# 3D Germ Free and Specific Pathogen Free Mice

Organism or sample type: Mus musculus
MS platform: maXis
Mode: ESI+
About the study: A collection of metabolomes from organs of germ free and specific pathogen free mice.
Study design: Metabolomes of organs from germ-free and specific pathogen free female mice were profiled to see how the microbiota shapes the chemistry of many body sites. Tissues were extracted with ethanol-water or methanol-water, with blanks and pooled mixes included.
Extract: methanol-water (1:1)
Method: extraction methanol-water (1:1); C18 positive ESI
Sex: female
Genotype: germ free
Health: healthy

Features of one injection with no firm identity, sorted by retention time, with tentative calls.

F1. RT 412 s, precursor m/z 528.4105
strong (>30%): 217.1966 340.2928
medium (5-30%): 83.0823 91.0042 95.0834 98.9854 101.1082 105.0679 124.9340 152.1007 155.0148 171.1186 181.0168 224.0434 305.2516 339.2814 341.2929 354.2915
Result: Small ions: 101.1082 C5H13N2+.

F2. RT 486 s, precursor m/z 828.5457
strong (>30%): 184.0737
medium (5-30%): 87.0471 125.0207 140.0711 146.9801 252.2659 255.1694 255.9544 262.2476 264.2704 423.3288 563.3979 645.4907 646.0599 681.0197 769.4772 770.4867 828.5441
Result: Ion formula probably C46H80NNaO8P+. This ion alone may not settle the call.

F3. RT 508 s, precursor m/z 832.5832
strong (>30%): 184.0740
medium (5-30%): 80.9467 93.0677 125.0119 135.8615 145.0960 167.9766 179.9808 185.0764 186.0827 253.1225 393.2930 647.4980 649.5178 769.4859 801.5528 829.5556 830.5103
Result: Probably PC 40:7, C48H82NO8P, as [M+H]+. Confidence 0.86.
Peak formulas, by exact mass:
- 184.0740 C5H15NO4P+
- 253.1225 C17H17O2+
- 647.4980 C36H72O7P+

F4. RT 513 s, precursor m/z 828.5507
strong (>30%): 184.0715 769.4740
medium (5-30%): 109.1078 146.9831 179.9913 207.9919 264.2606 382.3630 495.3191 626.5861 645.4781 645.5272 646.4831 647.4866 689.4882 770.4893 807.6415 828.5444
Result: Ion formula probably C48H79NO8P+.

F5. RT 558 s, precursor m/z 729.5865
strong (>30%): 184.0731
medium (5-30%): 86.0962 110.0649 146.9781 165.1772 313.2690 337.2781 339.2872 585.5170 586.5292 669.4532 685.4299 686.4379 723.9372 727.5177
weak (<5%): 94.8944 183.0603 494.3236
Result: Probably SM 36:2;O2, C41H81N2O6P, as [M+H]+. Confidence 0.75.
Peak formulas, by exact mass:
- 86.0962 C5H12N+
- 184.0731 C5H15NO4P+
- 586.5292 C35H73NO3P+

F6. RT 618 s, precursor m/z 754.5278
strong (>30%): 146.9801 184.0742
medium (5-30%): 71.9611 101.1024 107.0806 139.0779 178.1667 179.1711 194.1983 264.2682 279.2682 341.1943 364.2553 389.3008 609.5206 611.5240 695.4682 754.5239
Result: Small ions: 107.0806 C3H11N2O2+.

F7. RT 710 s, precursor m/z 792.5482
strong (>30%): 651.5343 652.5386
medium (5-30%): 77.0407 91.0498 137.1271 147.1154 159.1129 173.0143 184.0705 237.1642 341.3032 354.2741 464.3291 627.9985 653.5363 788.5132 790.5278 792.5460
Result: Ion formula probably C45H79NO8P+.

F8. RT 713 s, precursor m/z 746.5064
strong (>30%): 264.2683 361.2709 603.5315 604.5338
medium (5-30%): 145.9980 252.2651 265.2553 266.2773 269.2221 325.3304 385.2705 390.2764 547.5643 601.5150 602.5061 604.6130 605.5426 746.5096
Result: Unknown.
